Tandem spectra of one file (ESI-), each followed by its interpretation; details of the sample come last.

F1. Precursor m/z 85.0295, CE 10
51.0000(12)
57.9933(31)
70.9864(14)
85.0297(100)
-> Tentative composition C4H5O2-. The spectrum may be mixed. Observed at 1.9 min.

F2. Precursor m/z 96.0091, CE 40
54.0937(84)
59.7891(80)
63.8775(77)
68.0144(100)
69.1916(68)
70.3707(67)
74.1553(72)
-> The ion is C4H2NO2-. May be an in-source fragment. The spectrum may be mixed. Observed at 2.0 min.

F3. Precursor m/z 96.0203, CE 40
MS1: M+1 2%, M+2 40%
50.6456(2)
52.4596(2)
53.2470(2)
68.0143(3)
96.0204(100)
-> The ion is C3H2N3O-. A better scan would help confirm this. Observed at 2.0 min.

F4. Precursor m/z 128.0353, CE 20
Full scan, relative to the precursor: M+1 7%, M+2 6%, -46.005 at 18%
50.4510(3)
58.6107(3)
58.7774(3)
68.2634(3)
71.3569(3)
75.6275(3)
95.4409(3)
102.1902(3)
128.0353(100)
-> Tentative composition C5H6NO3-. A better scan would help confirm this. Observed at 2.0 min.

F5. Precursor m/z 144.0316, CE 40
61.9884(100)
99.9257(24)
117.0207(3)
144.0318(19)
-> Tentative composition C6H2N5-. Some main peaks are unassigned, so the spectrum may be mixed. The spectrum may be mixed. Observed at 2.1 min.

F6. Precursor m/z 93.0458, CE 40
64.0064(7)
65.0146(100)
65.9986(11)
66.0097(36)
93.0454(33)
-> Ion C5H5N2-, likely [M-H]- of C5H6N2; structure open. (p = 0.72) The spectrum may be mixed. Observed at 2.1 min.
Annotated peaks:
- 65.0146: C3HN2- (C2H4 lost)
- 93.0454: precursor
Chance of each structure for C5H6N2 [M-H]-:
- 0.20 4-aminopyridine, N=c1cc[nH]cc1
- 0.18 2-ethylpropanedinitrile, CCC(C#N)C#N
- 0.07 Glutaronitrile, N#CCCCC#N
- 0.55 none of these

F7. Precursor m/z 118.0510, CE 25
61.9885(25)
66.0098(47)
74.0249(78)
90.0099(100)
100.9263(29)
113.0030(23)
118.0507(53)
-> The ion is C4H8NO3-. The spectrum may be mixed. Observed at 2.2 min.

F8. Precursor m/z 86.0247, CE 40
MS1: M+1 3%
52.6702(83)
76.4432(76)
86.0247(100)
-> The ion is C3H4NO2-. May be an in-source fragment. Observed at 2.2 min.

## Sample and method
Acquired on: Thermo Orbitrap Exploris 120
Run details: run type: pooled QC; material: Tumor cells; chromatography: HILIC; Atlantis Premier BEH Z-HILIC Column (2.1 × 100 mm, 1.7 μm)
Study: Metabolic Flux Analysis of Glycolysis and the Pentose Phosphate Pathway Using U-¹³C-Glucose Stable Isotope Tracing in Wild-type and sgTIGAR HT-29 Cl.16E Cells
